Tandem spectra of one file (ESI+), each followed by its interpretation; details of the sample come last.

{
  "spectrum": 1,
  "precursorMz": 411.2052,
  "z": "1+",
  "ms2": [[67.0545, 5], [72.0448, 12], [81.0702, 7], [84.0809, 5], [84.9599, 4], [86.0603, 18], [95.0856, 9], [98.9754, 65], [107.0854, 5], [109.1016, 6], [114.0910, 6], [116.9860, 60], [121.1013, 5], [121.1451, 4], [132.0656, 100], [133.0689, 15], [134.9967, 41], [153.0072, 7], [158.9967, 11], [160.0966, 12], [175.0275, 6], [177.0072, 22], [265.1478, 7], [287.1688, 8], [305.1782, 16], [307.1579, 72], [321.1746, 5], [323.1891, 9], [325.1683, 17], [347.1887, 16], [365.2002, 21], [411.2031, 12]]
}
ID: Neutral losses: CH2O2 to 365.2002, CH2O2 + H2O to 347.1887. Small ions: 160.0966 C7H14NO3+, 132.0656 C5H10NO3+, 121.1013 C9H13+, 114.0910 C6H12NO+, 109.1016 C8H13+, 107.0854 C8H11+, 95.0856 C7H11+, 86.0603 C4H8NO+, 84.0809 C5H10N+, 81.0702 C6H9+, 72.0448 C3H6NO+. RT = 5.1 min

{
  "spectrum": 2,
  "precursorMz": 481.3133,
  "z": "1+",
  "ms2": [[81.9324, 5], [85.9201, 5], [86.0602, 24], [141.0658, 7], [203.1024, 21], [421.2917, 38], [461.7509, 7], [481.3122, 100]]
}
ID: Neutral losses: C2H4O2 to 421.2917. Small ions: 141.0658 C6H9N2O2+, 86.0602 C4H8NO+. Formula candidates: C23H41N6O5+ (72% of fragment height). RT = 5.2 min

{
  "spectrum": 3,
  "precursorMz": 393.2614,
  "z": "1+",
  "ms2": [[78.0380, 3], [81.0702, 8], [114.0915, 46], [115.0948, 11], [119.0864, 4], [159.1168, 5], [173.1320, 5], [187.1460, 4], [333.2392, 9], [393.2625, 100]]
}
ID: Small ions: 173.1320 C13H17+, 159.1168 C12H15+, 114.0915 C6H12NO+, 81.0702 C6H9+. RT = 5.3 min

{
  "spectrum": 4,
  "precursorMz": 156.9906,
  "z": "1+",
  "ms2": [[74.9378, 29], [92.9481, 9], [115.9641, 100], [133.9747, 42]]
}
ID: Reads as inorganic or metal-containing ion. Confidence 0.80. RT = 5.3 min

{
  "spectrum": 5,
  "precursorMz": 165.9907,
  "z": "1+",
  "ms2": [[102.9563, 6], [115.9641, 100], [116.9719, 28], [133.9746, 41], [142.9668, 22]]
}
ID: Reads as inorganic or metal-containing ion. Confidence 0.80. RT = 5.3 min

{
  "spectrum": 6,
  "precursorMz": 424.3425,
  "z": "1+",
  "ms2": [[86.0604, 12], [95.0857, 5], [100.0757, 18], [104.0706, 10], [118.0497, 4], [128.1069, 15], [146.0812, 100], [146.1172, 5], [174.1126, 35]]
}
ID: Tentative composition C25H46NO4+. This scan alone may not settle the call. Confidence 0.83. RT = 5.3 min.
Fragment ions: m/z 86.0604 C4H8NO+; m/z 95.0857 C7H11+; m/z 100.0757 C5H10NO+; m/z 104.0706 C4H10NO2+; m/z 118.0497 C4H8NO3+; m/z 128.1069 C7H14NO+; m/z 146.0812 C6H12NO3+; m/z 146.1172 C7H16NO2+; m/z 174.1126 C8H16NO3+

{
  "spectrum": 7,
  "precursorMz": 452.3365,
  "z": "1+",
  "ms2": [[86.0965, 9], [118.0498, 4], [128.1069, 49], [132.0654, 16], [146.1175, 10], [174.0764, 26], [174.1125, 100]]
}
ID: Tentative composition C26H46NO5+. Confidence 0.66. RT = 5.5 min.
Fragment ions: m/z 86.0965 C5H12N+; m/z 118.0498 C4H8NO3+; m/z 128.1069 C7H14NO+; m/z 132.0654 C5H10NO3+; m/z 146.1175 C7H16NO2+; m/z 174.0764 C7H12NO4+; m/z 174.1125 C8H16NO3+

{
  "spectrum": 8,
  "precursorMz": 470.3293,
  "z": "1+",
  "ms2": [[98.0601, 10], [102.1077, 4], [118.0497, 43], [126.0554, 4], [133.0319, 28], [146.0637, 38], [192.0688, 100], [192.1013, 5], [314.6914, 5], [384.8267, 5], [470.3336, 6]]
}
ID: Tentative composition C26H48NO4S+. Confidence 0.51. RT = 5.5 min.
Fragment ions: m/z 98.0601 C5H8NO+; m/z 118.0497 C4H8NO3+; m/z 126.0554 C6H8NO2+; m/z 133.0319 C5H9O2S+; m/z 146.0637 C6H12NOS+; m/z 192.0688 C7H14NO3S+; m/z 192.1013 C11H14NO2+; m/z 470.3336 C26H48NO4S+ precursor

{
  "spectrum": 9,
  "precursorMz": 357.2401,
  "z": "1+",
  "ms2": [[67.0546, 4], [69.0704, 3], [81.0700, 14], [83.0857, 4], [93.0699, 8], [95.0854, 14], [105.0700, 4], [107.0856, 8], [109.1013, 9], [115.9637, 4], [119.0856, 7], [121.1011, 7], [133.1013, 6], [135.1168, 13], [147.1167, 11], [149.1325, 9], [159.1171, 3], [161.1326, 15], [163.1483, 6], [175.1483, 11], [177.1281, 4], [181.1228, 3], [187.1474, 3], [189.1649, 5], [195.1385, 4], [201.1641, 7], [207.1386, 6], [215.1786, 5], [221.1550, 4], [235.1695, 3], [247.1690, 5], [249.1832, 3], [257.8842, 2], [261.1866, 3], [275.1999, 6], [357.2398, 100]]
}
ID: Tentative composition C21H34NaO3+. Another ion of the same compound would help confirm this. Confidence 0.85. RT = 5.5 min.
Fragment ions: m/z 67.0546 C5H7+; m/z 69.0704 C5H9+; m/z 81.0700 C6H9+; m/z 83.0857 C6H11+; m/z 93.0699 C7H9+; m/z 95.0854 C7H11+; m/z 105.0700 C8H9+; m/z 107.0856 C8H11+; m/z 109.1013 C8H13+; m/z 119.0856 C9H11+; m/z 121.1011 C9H13+; m/z 133.1013 C10H13+; m/z 135.1168 C10H15+; m/z 147.1167 C11H15+; m/z 149.1325 C11H17+; m/z 159.1171 C12H15+; m/z 161.1326 C12H17+; m/z 163.1483 C12H19+; m/z 175.1483 C13H19+; m/z 177.1281 C12H17O+; m/z 181.1228 C11H17O2+; m/z 187.1474 C14H19+; m/z 195.1385 C12H19O2+; m/z 201.1641 C15H21+; m/z 207.1386 C13H19O2+; m/z 215.1786 C16H23+; m/z 235.1695 C15H23O2+; m/z 247.1690 C16H23O2+; m/z 249.1832 C14H26NaO2+; m/z 275.1999 C18H27O2+ loss of C3H7NaO; m/z 357.2398 C21H34NaO3+ precursor

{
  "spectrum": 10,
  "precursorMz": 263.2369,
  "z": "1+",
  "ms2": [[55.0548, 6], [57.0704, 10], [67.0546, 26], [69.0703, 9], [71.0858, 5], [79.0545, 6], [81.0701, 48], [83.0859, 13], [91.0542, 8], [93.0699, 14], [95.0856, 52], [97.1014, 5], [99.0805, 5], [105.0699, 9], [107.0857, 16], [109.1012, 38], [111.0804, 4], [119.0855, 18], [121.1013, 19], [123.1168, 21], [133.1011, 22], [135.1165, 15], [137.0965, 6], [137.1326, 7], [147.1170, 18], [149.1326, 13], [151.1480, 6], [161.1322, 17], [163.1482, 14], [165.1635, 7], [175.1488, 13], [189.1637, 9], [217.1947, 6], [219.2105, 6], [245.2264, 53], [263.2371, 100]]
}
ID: Ion formula C18H31O+; adduct and structure open. Confidence 1.00. RT = 5.5 min.
Fragment ions: m/z 55.0548 C4H7+; m/z 57.0704 C4H9+; m/z 67.0546 C5H7+; m/z 69.0703 C5H9+; m/z 71.0858 C5H11+; m/z 79.0545 C6H7+; m/z 81.0701 C6H9+; m/z 83.0859 C6H11+; m/z 91.0542 C7H7+; m/z 93.0699 C7H9+; m/z 95.0856 C7H11+; m/z 97.1014 C7H13+; m/z 99.0805 C6H11O+; m/z 105.0699 C8H9+; m/z 107.0857 C8H11+; m/z 109.1012 C8H13+; m/z 111.0804 C7H11O+; m/z 119.0855 C9H11+; m/z 121.1013 C9H13+; m/z 123.1168 C9H15+; m/z 133.1011 C10H13+; m/z 135.1165 C10H15+; m/z 137.0965 C9H13O+; m/z 137.1326 C10H17+; m/z 147.1170 C11H15+; m/z 149.1326 C11H17+; m/z 151.1480 C11H19+; m/z 161.1322 C12H17+; m/z 163.1482 C12H19+; m/z 165.1635 C12H21+ loss of C6H10O; m/z 175.1488 C13H19+ loss of C5H12O; m/z 189.1637 C14H21+ loss of C4H10O; m/z 217.1947 C16H25+ loss of C2H6O; m/z 219.2105 C16H27+ loss of C2H4O; m/z 245.2264 C18H29+ loss of H2O; m/z 263.2371 C18H31O+ precursor

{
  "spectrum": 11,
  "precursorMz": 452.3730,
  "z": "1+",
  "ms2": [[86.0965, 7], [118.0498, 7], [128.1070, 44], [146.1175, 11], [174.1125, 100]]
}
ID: Tentative composition C27H50NO4+. This scan alone may not settle the call. Confidence 0.74. RT = 5.5 min.
Fragment ions: m/z 174.1125 C8H16NO3+

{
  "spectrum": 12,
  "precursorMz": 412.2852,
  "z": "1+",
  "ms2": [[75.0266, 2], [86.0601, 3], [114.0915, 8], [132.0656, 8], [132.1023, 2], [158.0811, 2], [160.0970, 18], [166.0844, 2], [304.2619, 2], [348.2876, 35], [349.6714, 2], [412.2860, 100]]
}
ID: Ion C21H43NNaO3S+, likely [M+Na]+ of C21H43NO3S; structure open. Another ion of the same compound would help confirm this. Confidence 0.89. RT = 5.5 min.
Fragment ions: m/z 75.0266 C3H7S+; m/z 86.0601 C4H8NO+; m/z 114.0915 C6H12NO+; m/z 132.0656 C5H10NO3+; m/z 132.1023 C6H14NO2+; m/z 158.0811 C7H12NO3+; m/z 160.0970 C7H14NO3+; m/z 166.0844 C7H13NNaO2+; m/z 304.2619 C18H35NNaO+; m/z 348.2876 C20H39NNaO2+ loss of CH4OS; m/z 412.2860 C21H43NNaO3S+ precursor

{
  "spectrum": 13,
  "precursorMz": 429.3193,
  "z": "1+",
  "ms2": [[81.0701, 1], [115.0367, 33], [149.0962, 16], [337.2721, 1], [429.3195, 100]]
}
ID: Ion C22H46NaO6+, likely [M+Na]+ of C22H46O6; structure open. Confidence 0.73. RT = 5.6 min.
Fragment ions: m/z 81.0701 C6H9+; m/z 115.0367 C3H8NaO3+; m/z 149.0962 C10H13O+; m/z 337.2721 C19H38NaO3+ loss of C3H8O3; m/z 429.3195 C22H46NaO6+ precursor

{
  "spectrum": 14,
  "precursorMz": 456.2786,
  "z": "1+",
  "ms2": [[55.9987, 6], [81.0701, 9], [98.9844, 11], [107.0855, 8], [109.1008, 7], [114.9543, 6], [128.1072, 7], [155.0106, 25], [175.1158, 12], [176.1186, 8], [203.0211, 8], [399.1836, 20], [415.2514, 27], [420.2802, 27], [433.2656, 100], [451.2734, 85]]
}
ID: Small ions: 128.1072 C7H14NO+, 109.1008 C8H13+, 107.0855 C8H11+, 81.0701 C6H9+. RT = 5.6 min

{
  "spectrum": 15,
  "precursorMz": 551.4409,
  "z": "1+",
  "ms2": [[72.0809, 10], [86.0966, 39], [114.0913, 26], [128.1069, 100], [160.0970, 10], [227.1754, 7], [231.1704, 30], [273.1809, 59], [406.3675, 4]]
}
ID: Formula candidates: C32H59N2O5+ (93% of fragment height). Assuming C32H59N2O5+: peaks explained: 406.3675 C26H48NO2+, 273.1809 C13H25N2O4+, 231.1704 C11H23N2O3+, 227.1754 C12H23N2O2+, 160.0970 C7H14NO3+, 128.1069 C7H14NO+, 114.0913 C6H12NO+, 86.0966 C5H12N+, 72.0809 C4H10N+. RT = 5.7 min

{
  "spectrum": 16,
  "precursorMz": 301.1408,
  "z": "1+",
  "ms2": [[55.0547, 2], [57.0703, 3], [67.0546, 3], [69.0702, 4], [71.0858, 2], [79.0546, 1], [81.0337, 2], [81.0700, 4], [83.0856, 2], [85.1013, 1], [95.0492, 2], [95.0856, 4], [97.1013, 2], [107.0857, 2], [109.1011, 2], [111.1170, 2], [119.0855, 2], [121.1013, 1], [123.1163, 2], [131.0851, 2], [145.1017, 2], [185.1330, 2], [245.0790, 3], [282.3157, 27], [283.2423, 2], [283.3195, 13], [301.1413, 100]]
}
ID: Tentative composition C16H22NaO4+. RT = 5.7 min

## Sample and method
Source: Homo sapiens
MS platform: Q Exactive
Material: feces
Time: 14 days before diet
Clinical group: rheumatoid arthritis
Treatment: Rox diet
Project: Pilot Data - Human Rheumatoid arthritis
